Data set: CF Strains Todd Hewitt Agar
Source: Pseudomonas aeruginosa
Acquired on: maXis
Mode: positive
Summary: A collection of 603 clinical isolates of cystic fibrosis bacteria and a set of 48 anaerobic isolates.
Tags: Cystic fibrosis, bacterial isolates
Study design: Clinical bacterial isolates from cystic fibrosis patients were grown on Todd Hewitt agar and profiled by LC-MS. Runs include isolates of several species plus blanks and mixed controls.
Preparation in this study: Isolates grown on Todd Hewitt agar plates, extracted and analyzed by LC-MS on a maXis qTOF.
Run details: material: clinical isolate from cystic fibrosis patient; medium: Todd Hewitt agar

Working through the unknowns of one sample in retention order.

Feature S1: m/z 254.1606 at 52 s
intense (over 50%): 125.0709 [C6H9N2O+],167.1169 [C9H15N2O+],195.1121 [C10H15N2O2+] | moderate (10 to 50%): 97.0767 [C5H9N2+],98.0603 [C5H8NO+],120.0810 [C8H10N+],122.0940,154.0746,196.1140 | faint (up to 10%): 80.0507,95.0663,103.0550 [C8H7+],110.0692,110.0835,111.0724,168.1192,194.1263,254.1633 [precursor]
Result: Tentatively Verpacamide A, NC(N)=NCCCC1NC(=O)C2CCCN2C1=O or a related isomer (C11H19N5O2, [M+H]+). (p = 0.50).
Possible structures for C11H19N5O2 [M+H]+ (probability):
- Verpacamide A, NC(N)=NCCCC1NC(=O)C2CCCN2C1=O, p=50%
- not listed, p=50%

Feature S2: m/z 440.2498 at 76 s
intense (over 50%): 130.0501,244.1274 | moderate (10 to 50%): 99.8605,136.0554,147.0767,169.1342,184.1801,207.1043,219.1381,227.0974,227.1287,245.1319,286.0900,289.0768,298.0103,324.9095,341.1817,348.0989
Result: Low-mass fragments fit 169.1342 C9H17N2O+.

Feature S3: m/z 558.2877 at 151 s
intense (over 50%): 188.0694 [C11H10NO2+],358.1735 [C14H24N5O6+] | moderate (10 to 50%): 115.0848,116.0680,146.0674,147.1164 [C11H15+],173.1292 [C8H17N2O2+],181.0665,189.0711,219.0263,226.1168 [C10H16N3O3+],244.0940,246.1115 [C14H16NO3+],246.1396,262.0965,311.0674,341.1410 [C9H21N6O8+],467.1715
Result: C23H40N7O9+; most likely C23H39N7O9 as [M+H]+. No structure assigned. A better scan would help confirm this. (p = 0.83).
Possible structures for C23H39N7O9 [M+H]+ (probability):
- CC(C)CC(NC(=O)C(N)CO)C(=O)N1CCCC1C(=O)NC(CCC(N)=O)C(=O)NC(CC(N)=O)C(=O)O, p=13%
- CCC(C)C(NC(=O)C(N)CO)C(=O)N1CCCC1C(=O)NC(CCC(N)=O)C(=O)NC(CC(N)=O)C(=O)O (in silico), p=7%
- not listed, p=80%

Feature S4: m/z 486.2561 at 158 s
intense (over 50%): 245.1135 [C10H17N2O5+] | moderate (10 to 50%): 86.0959 [C5H12N+],131.1185 [C6H15N2O+],181.0980 [C9H13N2O2+],208.0958 [C11H14NO3+],209.0963 [C15H13O+],242.1492 [C11H20N3O3+],246.1133 [C14H16NO3+],356.1493 | faint (up to 10%): 84.0849,136.0767,147.0745,168.1012 [C9H14NO2+],188.0743,205.0983,214.1529 [C10H20N3O2+],262.1452,373.0703
Result: Best ion formula, uncertain: C21H36N5O8+. (p = 0.58)

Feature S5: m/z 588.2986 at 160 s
intense (over 50%): 187.1095,202.0827,268.0937,285.1197,303.1278 | moderate (10 to 50%): 152.0591,155.1169 [C8H15N2O+],157.0632,173.1299,203.1103,257.1162 [C16H17O3+],286.1071,303.1760 [C11H23N6O4+],359.1736 [C11H27N4O9+],384.1859,385.1690,402.1971 [C16H28N5O7+],586.2900
Result: C24H42N7O10+; most likely C24H41N7O10 as [M+H]+. No structure assigned. Likely class: Carboxylic acids and derivatives. A better scan would help confirm this. (p = 0.89)

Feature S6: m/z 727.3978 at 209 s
intense (over 50%): 284.1230,514.2856 | moderate (10 to 50%): 214.1195,229.1529,256.1266,369.2114,397.2091,398.2109,415.2155,496.2790,515.2910,516.2877,727.3955 [precursor] | faint (up to 10%): 155.0794,187.1274,226.1189 [C10H16N3O3+],231.1690 [C11H23N2O3+],300.1566
Result: Best ion formula, uncertain: C32H55N8O11+. (p = 0.88)

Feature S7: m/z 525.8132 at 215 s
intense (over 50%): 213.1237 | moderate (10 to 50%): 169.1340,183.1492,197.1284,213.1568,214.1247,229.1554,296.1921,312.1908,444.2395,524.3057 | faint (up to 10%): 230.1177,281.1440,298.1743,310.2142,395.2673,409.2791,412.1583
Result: Low-mass fragments fit 169.1340 C9H17N2O+.

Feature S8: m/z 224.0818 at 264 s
intense (over 50%): 179.0605 [C12H7N2+] | moderate (10 to 50%): 83.0716,102.0342 [C7H4N+],103.0483,129.0413,130.9527,152.0547,153.0429,154.0391,170.0657,180.0608,181.0789,206.0730,207.0539 [C13H7N2O+],208.0687 | faint (up to 10%): 128.0471,130.0391 [C7H4N3+],197.0872
Result: Tentatively phenazine-1-carboxamide, NC(=O)c1cccc2nc3ccccc3nc12 or a related isomer (C13H9N3O, [M+H]+). (p = 0.58).
Possible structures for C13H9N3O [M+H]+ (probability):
- phenazine-1-carboxamide, NC(=O)c1cccc2nc3ccccc3nc12, p=43%
- phenazine-2-carboxamide, NC(=O)c1ccc2nc3ccccc3nc2c1, p=5%
- not listed, p=52%

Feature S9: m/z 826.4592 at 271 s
intense (over 50%): 344.1808,726.4203 | moderate (10 to 50%): 213.0928,227.1012,229.1463,244.1350,296.1975,331.1626,345.1826,411.7441,525.2952,583.3315 [C27H51O13+],621.7681,626.3473 [C32H52NO11+],645.4053 [C30H61O14+],653.2977,705.3024,725.4216
Result: Best ion formula, uncertain: C42H68NO15+. (p = 0.58).
Possible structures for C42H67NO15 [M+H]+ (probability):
- Carbomycin b, COC1C(OC(C)=O)CC(=O)OC(C)CC=CC=CC(=O)C(C)CC(CC=O)C1OC1OC(C)C(OC2CC(C)(O)C(OC(=O)CC(C)C)C(C)O2)C(N(C)C)C1O, p=14%
- COC1C(OC(C)=O)CC(=O)OC(C)CC=CC=CC(=O)C(C)CC(C=O)CC1OC1OC(C)C(OC2CC(C)(O)C(OC(=O)CC(C)C)C(C)O2)C(N(C)C)C1O, p=3%
- not listed, p=83%

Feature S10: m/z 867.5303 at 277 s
intense (over 50%): 473.2725 | moderate (10 to 50%): 86.1119,227.1014,232.0895,245.1171 [C15H17O3+],296.1961 [C15H26N3O3+],342.1782,344.1787,360.1859 [C14H26N5O6+],376.2234,395.2650,396.2703,397.2602,459.2514,474.2765,492.3139,737.4258,867.5228 [precursor]
Result: C45H71N8O9+; most likely C45H70N8O9 as [M+H]+. No structure assigned. A better scan would help confirm this. (p = 0.74)

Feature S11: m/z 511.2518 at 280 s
intense (over 50%): 227.1162 [C14H15N2O+],255.1123 [C15H15N2O2+] | moderate (10 to 50%): 80.9433,117.0676,130.0643 [C9H8N+],151.0061,188.1145,223.1247,224.0551 [C10H10NO5+],228.1216,229.1561,256.1133,275.0540,283.1079 [C16H15N2O3+],284.1136 [C13H18NO6+],311.0833,352.1739 [C18H26NO6+],373.7131
Result: C27H35N4O6+; most likely C27H34N4O6 as [M+H]+. No structure assigned. A better scan would help confirm this. (p = 0.79)

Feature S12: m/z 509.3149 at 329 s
intense (over 50%): 266.1504 [C16H21NNaO+] | moderate (10 to 50%): 130.9974,149.0081,158.0497,185.0202,244.1322 [C15H18NO2+],252.0823,267.1570,288.0842,296.9717,300.0835,315.9709,322.0105,329.0220,381.2352,409.0866,414.0957,507.3456
Result: [2M+Na]+ of C16H21NO; best candidate, uncertain: HHQ, CCCCCCCc1cc(=O)c2ccccc2[nH]1. This ion alone may not settle the call. (p = 0.70)

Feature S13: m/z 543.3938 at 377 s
intense (over 50%): 272.2014 [C18H26NO+] | moderate (10 to 50%): 270.1855 [C18H24NO+],273.2048 | faint (up to 10%): 141.1622,154.8223,181.9265,187.1056,270.2369,271.1904,274.2048,373.8886,390.1994
Result: Best ion formula, uncertain: C36H51N2O2+. (p = 0.82)

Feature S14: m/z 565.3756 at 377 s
intense (over 50%): 294.1825 | moderate (10 to 50%): 292.1668,295.1858 | faint (up to 10%): 117.9994,131.0066,141.1811,228.9994,232.9147,233.9626,253.2137,275.0130,276.1515,293.1653 [C19H21N2O+],309.9259,312.1907 [C18H27NNaO2+],336.1532,505.0292,544.7041
Result: Best ion formula, uncertain: C36H50N2NaO2+. This ion alone may not settle the call. (p = 0.81)

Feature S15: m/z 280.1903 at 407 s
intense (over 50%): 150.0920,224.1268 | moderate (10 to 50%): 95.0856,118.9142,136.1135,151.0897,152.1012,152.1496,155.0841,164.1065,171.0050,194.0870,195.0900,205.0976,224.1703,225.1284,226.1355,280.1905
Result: C16H26NO3+; most likely C16H25NO3 as [M+H]+. No structure assigned.
